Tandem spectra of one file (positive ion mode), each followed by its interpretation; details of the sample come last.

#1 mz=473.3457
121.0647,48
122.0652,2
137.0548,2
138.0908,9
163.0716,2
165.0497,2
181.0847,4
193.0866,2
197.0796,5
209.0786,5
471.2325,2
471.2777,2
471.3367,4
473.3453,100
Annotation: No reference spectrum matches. Formula: undetermined. Low-mass fragments fit 138.0908 C8H12NO+, 121.0647 C8H9O+. Retention 648 s.

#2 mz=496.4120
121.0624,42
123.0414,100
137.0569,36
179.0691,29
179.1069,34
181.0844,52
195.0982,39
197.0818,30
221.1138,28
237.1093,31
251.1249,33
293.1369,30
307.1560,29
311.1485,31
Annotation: The ion is C31H55NNaO2+. Another ion of the same compound would help confirm this. Retention 633 s.

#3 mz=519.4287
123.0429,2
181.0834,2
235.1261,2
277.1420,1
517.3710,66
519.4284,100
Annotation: The ion is C33H56N2NaO+. Another ion of the same compound would help confirm this. Retention 655 s.

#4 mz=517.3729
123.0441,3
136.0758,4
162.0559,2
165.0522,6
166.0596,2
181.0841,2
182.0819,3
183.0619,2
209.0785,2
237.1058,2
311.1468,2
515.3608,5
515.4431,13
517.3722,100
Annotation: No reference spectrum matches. Formula: undetermined. Low-mass fragments fit 136.0758 C8H10NO+. Commonly read as 136.0758 (tyrosine immonium), though other structures fit. Retention 626 s.

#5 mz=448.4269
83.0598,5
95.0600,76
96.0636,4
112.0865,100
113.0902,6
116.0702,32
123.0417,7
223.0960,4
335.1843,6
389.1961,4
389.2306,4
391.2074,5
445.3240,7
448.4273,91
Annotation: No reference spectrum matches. Formula: undetermined. Low-mass fragments fit 116.0702 C5H10NO2+, 112.0865 C5H10N3+, 95.0600 C5H7N2+, 83.0598 C4H7N2+. Retention 631 s.

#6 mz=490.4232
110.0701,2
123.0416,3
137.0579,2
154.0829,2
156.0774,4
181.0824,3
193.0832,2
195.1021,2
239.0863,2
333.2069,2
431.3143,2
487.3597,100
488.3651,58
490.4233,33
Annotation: The ion is C29H57NNaO3+. Another ion of the same compound would help confirm this. Much of the strong signal is not assigned to this ion. Retention 638 s.

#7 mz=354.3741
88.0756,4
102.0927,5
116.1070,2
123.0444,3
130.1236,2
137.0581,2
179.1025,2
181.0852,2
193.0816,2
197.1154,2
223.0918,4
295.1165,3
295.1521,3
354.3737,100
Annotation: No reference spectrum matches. Formula: undetermined. Low-mass fragments fit 116.1070 C6H14NO+, 88.0756 C4H10NO+. Retention 658 s.

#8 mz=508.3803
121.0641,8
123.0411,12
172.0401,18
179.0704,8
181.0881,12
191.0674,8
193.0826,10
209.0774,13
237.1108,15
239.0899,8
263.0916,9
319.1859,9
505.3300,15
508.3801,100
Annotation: The ion is C28H55NNaO3S+. Another ion of the same compound would help confirm this. Retention 622 s.

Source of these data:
Mass spectrometer: maXis
Method: LC-MS/MS positive mode, maXis Q-ToF
Material: synthetic N-acyl amide mixture from C23:0 fatty acid
Run type: standard
Title: Synthetic mixtures of acyl amides
